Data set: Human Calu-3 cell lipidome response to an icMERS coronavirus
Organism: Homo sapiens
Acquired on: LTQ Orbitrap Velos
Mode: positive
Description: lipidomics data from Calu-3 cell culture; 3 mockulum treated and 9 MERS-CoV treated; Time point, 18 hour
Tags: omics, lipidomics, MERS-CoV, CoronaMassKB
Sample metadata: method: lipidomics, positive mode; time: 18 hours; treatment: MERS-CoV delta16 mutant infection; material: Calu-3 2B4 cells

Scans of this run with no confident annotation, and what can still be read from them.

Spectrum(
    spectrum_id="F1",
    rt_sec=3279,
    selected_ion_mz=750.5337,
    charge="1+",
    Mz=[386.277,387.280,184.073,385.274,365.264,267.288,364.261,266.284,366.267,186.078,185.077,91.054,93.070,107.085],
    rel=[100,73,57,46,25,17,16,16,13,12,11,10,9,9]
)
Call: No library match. No confident formula. Fragments with one fitting formula: 107.085 C8H11+, 93.070 C7H9+, 91.054 C7H7+.

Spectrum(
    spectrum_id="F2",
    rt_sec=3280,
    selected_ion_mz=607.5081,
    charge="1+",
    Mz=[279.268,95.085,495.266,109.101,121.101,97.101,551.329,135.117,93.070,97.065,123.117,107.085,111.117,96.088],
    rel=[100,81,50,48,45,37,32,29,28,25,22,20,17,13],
    assignment=["C19H35O+","C7H11+","","C8H13+","C9H13+","C7H13+","","C10H15+","C7H9+","C6H9O+","C9H15+","C8H11+","C8H15+",""]
)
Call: Best ion formula, uncertain: C41H67O3+.

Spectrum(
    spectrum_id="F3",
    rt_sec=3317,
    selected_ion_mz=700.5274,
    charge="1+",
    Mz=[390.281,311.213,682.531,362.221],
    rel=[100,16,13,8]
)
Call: Ion formula C39H75NO7P+; adduct and structure open. This scan alone may not settle the call.

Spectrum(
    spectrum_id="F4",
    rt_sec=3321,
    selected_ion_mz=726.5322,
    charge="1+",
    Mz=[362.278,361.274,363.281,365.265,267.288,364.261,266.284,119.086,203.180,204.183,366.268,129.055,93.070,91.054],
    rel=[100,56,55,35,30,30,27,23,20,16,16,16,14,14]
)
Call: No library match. No confident formula. Fragments with one fitting formula: 129.055 C6H9O3+, 119.086 C9H11+, 93.070 C7H9+, 91.054 C7H7+.

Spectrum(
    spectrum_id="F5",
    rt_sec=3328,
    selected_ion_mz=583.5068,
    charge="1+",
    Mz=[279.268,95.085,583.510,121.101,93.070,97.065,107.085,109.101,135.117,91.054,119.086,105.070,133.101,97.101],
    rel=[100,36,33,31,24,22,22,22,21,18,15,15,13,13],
    assignment=["C19H35O+","C7H11+","precursor","C9H13+","C7H9+","C6H9O+","C8H11+","C8H13+","C10H15+","C7H7+","C9H11+","C8H9+","C10H13+","C7H13+"]
)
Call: Best ion formula, uncertain: C39H67O3+. Estimated probability 0.51.

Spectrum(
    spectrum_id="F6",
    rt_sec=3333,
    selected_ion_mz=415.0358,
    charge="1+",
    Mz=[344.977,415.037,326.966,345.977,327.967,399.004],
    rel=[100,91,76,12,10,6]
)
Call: Reads as inorganic or metal-containing ion. Estimated probability 0.80.

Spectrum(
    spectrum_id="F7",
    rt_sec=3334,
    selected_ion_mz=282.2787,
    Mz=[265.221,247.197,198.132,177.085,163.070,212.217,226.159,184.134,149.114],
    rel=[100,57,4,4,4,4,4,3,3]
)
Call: Best ion formula, uncertain: C18H36NO+. Much of the strong signal is not assigned to this ion.

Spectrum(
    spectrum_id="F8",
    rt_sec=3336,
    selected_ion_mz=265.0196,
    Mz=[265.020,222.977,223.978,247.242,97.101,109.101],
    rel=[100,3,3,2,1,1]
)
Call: Reads as inorganic or metal-containing ion. This scan alone may not settle the call. Estimated probability 0.78.

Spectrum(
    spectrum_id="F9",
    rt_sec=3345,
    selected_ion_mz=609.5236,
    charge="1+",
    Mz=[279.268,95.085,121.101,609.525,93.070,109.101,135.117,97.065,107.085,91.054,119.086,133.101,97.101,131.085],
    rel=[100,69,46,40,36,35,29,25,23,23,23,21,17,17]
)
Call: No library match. Tentative formulas, best first: C41H69O3+, score 0.84. Top candidate: [M+H]+ of C41H68O3. If C41H69O3+: assigned ions: 279.268 C19H35O+, 135.117 C10H15+, 133.101 C10H13+, 131.085 C10H11+, 121.101 C9H13+, 119.086 C9H11+, 109.101 C8H13+, 107.085 C8H11+, 97.101 C7H13+, 97.065 C6H9O+, 95.085 C7H11+, 93.070 C7H9+, 91.054 C7H7+.

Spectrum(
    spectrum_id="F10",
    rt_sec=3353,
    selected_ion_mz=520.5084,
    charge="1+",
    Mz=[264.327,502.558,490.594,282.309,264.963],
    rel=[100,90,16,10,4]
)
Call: Ion formula C34H66NO2+; adduct and structure open. This scan alone may not settle the call. Much of the strong signal is not assigned to this ion.

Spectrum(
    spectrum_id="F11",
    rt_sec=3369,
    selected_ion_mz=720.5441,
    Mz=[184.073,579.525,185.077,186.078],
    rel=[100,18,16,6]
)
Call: Best ion formula, uncertain: C39H77NO8P+. What was isolated is the M+2 isotope of that ion. Estimated probability 0.69.

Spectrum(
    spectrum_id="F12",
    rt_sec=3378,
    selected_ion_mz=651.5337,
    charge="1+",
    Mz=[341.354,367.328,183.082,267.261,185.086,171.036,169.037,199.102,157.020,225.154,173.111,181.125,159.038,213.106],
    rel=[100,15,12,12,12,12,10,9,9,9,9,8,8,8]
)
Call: Ion formula C43H71O4+; adduct and structure open. This scan alone may not settle the call. Much of the strong signal is not assigned to this ion.

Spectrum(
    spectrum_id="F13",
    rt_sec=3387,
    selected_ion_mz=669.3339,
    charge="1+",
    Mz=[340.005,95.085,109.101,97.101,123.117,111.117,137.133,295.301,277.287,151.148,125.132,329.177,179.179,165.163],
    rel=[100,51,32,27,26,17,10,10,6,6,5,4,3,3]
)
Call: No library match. No confident formula. Fragments with one fitting formula: 151.148 C11H19+, 137.133 C10H17+, 123.117 C9H15+, 111.117 C8H15+, 109.101 C8H13+, 97.101 C7H13+, 95.085 C7H11+.

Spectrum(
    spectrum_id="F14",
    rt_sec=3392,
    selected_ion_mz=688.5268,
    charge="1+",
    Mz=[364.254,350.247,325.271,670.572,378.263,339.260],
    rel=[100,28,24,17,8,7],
    assignment=["","C24H32NO+","","","C22H36NO4+",""]
)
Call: C38H75NO7P+; most likely C38H74NO7P as [M+H]+. No structure assigned. Class: Glycerophospholipids. This scan alone may not settle the call. Estimated probability 0.93.

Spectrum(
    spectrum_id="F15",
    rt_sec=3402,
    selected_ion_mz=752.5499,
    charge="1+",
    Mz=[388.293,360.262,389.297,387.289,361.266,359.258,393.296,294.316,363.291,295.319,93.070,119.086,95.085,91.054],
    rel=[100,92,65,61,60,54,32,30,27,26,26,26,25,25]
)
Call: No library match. No confident formula. Fragments with one fitting formula: 119.086 C9H11+, 95.085 C7H11+, 93.070 C7H9+, 91.054 C7H7+.

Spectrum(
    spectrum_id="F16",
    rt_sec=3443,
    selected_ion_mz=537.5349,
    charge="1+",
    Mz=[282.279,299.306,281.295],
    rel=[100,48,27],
    assignment=["C18H36NO+","C18H39N2O+","C18H37N2+"]
)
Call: [M+H]+ of C34H68N2O2; probably N-[2-(hexadecanoylamino)ethyl]hexadecanamide, CCCCCCCCCCCCCCCC(=O)NCCNC(=O)CCCCCCCCCCCCCCC or a near isomer. Class: Fatty Acyls. Estimated probability 0.73.
Possible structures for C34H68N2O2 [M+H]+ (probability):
- N-[2-(hexadecanoylamino)ethyl]hexadecanamide, CCCCCCCCCCCCCCCC(=O)NCCNC(=O)CCCCCCCCCCCCCCC (0.73)
- 2-hexyl-N-[2-(2-hexyldecanoylamino)ethyl]decanamide, CCCCCCCCC(CCCCCC)C(=O)NCCNC(=O)C(CCCCCC)CCCCCCCC (0.04)
- something else (0.23)

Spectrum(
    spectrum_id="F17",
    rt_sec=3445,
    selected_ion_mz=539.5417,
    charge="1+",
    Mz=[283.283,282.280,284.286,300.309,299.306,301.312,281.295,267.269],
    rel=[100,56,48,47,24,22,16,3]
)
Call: Ion formula C34H69N2O2+; adduct and structure open. What was isolated is the M+2 isotope of that ion.

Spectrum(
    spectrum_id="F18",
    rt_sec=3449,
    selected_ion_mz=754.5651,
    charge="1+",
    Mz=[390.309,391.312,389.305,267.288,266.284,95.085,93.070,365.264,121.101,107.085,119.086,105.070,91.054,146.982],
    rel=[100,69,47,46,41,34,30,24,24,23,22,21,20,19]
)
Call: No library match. No confident formula. Fragments with one fitting formula: 121.101 C9H13+, 119.086 C9H11+, 107.085 C8H11+, 105.070 C8H9+, 95.085 C7H11+, 93.070 C7H9+, 91.054 C7H7+.

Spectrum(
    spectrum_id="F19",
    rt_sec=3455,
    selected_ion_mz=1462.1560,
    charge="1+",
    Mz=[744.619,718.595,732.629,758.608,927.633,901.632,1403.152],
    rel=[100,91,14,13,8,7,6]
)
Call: Best ion formula, uncertain: C80H164N2NaO14P2+. This ion alone may not settle the call. Much of the strong signal is not assigned to this ion.

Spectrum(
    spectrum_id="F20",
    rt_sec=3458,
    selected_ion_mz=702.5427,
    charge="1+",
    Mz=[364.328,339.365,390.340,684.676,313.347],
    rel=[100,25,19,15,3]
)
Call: Best ion formula, uncertain: C39H77NO7P+. This scan alone may not settle the call.

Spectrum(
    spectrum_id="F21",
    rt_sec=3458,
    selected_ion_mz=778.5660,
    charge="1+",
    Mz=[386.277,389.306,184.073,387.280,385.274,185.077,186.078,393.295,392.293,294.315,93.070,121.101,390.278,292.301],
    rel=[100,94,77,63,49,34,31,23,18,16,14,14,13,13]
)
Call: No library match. No confident formula. Fragments with one fitting formula: 121.101 C9H13+, 93.070 C7H9+.

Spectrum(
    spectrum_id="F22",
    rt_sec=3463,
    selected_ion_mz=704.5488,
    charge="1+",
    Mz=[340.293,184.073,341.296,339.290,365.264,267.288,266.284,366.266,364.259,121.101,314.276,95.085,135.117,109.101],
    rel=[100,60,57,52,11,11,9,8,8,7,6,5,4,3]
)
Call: Best ion formula, uncertain: C39H77NO7P+. What was isolated is the M+2 isotope of that ion. Estimated probability 0.82.

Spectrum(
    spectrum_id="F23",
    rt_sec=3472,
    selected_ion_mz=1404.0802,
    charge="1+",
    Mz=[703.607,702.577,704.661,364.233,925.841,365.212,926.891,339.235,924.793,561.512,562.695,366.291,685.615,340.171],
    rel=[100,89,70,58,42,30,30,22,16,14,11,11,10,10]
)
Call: Best ion formula, uncertain: C78H153N2O14P2+. This ion alone may not settle the call. Much of the strong signal is not assigned to this ion.

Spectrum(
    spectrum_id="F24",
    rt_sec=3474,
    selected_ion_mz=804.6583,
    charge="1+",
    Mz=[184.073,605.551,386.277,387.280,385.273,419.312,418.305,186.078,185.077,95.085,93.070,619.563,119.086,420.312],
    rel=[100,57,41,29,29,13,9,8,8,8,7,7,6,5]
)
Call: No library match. No confident formula. Fragments with one fitting formula: 119.086 C9H11+, 95.085 C7H11+, 93.070 C7H9+.

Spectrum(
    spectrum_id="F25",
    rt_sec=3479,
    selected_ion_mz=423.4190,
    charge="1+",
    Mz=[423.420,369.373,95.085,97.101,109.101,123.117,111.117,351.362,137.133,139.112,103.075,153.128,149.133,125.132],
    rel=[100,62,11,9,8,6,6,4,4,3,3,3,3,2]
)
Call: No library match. Tentative formulas, best first: C28H55O2+, score 0.90. If C28H55O2+: fragment formulas: 369.373 C24H49O2+, 351.362 C24H47O+, 153.128 C10H17O+, 149.133 C11H17+, 139.112 C9H15O+, 137.133 C10H17+, 125.132 C9H17+, 123.117 C9H15+, 111.117 C8H15+, 109.101 C8H13+, 103.075 C5H11O2+, 97.101 C7H13+, 95.085 C7H11+.

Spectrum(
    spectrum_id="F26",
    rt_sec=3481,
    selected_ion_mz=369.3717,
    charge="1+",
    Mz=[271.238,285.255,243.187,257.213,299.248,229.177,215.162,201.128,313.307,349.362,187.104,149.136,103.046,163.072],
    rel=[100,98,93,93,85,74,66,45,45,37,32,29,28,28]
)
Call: Best ion formula, uncertain: C24H49O2+. This scan alone may not settle the call. Much of the strong signal is not assigned to this ion.

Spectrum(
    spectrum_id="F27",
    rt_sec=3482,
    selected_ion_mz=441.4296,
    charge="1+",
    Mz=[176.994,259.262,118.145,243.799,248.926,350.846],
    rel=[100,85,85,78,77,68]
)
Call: Best ion formula, uncertain: C28H57O3+. This ion alone may not settle the call.

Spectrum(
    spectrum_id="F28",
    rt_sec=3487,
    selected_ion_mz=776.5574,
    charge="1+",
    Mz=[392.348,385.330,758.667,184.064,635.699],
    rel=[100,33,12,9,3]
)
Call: Ion formula C45H79NO7P+; adduct and structure open. This scan alone may not settle the call.

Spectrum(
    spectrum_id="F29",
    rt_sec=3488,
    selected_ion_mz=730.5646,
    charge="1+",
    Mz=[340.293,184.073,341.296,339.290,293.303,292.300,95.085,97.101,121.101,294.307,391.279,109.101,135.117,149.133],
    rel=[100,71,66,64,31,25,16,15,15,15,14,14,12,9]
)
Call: Best ion formula, uncertain: C41H79NO7P+. What was isolated is the M+2 isotope of that ion. Estimated probability 0.51.
